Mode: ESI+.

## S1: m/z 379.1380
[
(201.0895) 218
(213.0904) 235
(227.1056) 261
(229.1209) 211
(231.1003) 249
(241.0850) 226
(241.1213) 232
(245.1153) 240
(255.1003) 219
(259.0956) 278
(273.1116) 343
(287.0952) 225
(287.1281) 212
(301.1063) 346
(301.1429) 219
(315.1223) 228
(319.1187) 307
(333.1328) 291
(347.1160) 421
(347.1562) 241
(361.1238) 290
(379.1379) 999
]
C19H23O8+; most likely C19H22O8 as [M+H]+. No structure assigned. Estimated probability 0.71. Eluted at 367 s.
Annotated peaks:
  201.0895 = C13H13O2+
  213.0904 = C14H13O2+
  227.1056 = C15H15O2+
  229.1209 = C15H17O2+
  231.1003 = C14H15O3+
  241.0850 = C15H13O3+
  241.1213 = C16H17O2+
  255.1003 = C16H15O3+
  259.0956 = C15H15O4+
  273.1116 = C16H17O4+
  301.1063 = C17H17O5+
  301.1429 = C18H21O4+
  315.1223 = C18H19O5+
  333.1328 = C18H21O6+
  379.1379 = C19H23O8+ precursor

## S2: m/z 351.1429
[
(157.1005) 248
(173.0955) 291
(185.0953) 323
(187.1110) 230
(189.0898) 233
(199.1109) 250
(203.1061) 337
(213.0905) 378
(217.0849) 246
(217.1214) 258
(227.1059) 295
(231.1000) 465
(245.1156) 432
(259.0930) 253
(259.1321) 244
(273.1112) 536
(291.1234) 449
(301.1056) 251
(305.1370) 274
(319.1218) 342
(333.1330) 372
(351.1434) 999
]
C18H23O7+; most likely C18H22O7 as [M+H]+. No structure assigned. Estimated probability 0.89. Eluted at 374 s.
Annotated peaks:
  157.1005 = C12H13+
  173.0955 = C12H13O+
  185.0953 = C13H13O+
  187.1110 = C13H15O+
  189.0898 = C12H13O2+
  199.1109 = C14H15O+
  203.1061 = C13H15O2+
  213.0905 = C14H13O2+
  217.0849 = C13H13O3+
  217.1214 = C14H17O2+
  227.1059 = C15H15O2+
  231.1000 = C14H15O3+
  245.1156 = C15H17O3+
  259.1321 = C16H19O3+
  273.1112 = C16H17O4+
  301.1056 = C17H17O5+
  305.1370 = C17H21O5+
  333.1330 = C18H21O6+
  351.1434 = C18H23O7+ precursor

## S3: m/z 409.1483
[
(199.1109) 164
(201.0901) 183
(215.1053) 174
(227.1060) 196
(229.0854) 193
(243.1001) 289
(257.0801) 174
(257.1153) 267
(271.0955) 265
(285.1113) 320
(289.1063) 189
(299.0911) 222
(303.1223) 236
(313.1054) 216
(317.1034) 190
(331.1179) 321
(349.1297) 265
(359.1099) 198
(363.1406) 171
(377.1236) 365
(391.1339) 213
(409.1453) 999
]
C20H25O9+; most likely C20H24O9 as [M+H]+. No structure assigned. Estimated probability 0.95. Eluted at 372 s.
Annotated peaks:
  199.1109 = C14H15O+
  201.0901 = C13H13O2+
  215.1053 = C14H15O2+
  227.1060 = C15H15O2+
  229.0854 = C14H13O3+
  243.1001 = C15H15O3+
  257.0801 = C15H13O4+
  257.1153 = C16H17O3+
  271.0955 = C16H15O4+
  285.1113 = C17H17O4+
  289.1063 = C16H17O5+
  299.0911 = C17H15O5+
  303.1223 = C17H19O5+
  313.1054 = C18H17O5+
  409.1453 = C20H25O9+ precursor

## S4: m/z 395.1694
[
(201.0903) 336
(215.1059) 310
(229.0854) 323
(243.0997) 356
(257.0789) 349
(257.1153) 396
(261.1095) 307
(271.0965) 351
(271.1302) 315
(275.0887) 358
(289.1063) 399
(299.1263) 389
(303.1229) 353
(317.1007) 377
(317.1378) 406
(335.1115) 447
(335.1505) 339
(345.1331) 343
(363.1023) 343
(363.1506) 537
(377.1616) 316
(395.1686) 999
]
C20H27O8+; most likely C20H26O8 as [M+H]+. No structure assigned. Estimated probability 0.87. Eluted at 374 s.
Annotated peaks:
  201.0903 = C13H13O2+
  215.1059 = C14H15O2+
  229.0854 = C14H13O3+
  243.0997 = C15H15O3+
  257.1153 = C16H17O3+
  289.1063 = C16H17O5+
  299.1263 = C18H19O4+
  317.1007 = C17H17O6+
  317.1378 = C18H21O5+
  335.1115 = C17H19O7+
  395.1686 = C20H27O8+ precursor

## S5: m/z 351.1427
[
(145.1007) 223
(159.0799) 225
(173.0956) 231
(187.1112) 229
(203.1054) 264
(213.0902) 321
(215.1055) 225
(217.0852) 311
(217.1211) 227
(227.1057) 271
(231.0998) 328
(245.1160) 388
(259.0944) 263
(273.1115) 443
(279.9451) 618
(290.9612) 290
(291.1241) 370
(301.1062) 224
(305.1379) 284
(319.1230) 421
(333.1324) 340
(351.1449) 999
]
Losses from the precursor: H2O to 333.1324, CH2O2 to 305.1379. Low-mass fragments fit 145.1007 C11H13+. No formula scored well. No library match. Eluted at 369 s.

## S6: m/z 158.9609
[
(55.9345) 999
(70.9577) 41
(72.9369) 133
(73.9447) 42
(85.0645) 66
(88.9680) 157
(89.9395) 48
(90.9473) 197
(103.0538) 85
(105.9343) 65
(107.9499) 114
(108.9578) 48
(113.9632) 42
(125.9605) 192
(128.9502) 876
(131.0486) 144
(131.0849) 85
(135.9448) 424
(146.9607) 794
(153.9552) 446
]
Likely inorganic or metal-containing ion. Estimated probability 0.80. Eluted at 372 s.

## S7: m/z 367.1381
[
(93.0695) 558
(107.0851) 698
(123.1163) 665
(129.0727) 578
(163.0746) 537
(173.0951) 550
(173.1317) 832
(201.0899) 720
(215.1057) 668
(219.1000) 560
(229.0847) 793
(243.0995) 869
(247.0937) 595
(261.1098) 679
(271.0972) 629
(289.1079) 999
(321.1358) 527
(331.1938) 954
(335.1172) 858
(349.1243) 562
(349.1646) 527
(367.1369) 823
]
C18H23O8+; most likely C18H22O8 as [M+H]+. No structure assigned. Estimated probability 0.82. Eluted at 368 s.
Annotated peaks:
  93.0695 = C7H9+
  107.0851 = C8H11+
  123.1163 = C9H15+
  163.0746 = C10H11O2+
  173.0951 = C12H13O+
  173.1317 = C13H17+
  201.0899 = C13H13O2+
  215.1057 = C14H15O2+
  219.1000 = C13H15O3+
  229.0847 = C14H13O3+
  367.1369 = C18H23O8+ precursor

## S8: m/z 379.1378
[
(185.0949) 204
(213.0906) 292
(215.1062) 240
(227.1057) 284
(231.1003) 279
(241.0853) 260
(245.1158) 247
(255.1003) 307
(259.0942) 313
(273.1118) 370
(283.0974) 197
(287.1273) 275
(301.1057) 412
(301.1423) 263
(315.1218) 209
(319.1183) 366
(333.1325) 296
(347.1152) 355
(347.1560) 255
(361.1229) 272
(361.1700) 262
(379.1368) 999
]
C19H23O8+; most likely C19H22O8 as [M+H]+. No structure assigned. Estimated probability 0.72. Eluted at 373 s.
Annotated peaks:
  185.0949 = C13H13O+
  213.0906 = C14H13O2+
  215.1062 = C14H15O2+
  227.1057 = C15H15O2+
  231.1003 = C14H15O3+
  241.0853 = C15H13O3+
  245.1158 = C15H17O3+
  255.1003 = C16H15O3+
  273.1118 = C16H17O4+
  287.1273 = C17H19O4+
  301.1057 = C17H17O5+
  301.1423 = C18H21O4+
  315.1218 = C18H19O5+
  333.1325 = C18H21O6+
  379.1368 = C19H23O8+ precursor

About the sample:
Source given for the study: environmental samples
Preparation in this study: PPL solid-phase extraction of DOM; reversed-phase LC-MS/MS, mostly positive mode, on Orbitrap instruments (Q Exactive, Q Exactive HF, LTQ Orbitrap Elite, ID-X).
This injection: method: laboratory 16; extract: PPL solid-phase extraction; material: algae extract 45% in marine DOM
Data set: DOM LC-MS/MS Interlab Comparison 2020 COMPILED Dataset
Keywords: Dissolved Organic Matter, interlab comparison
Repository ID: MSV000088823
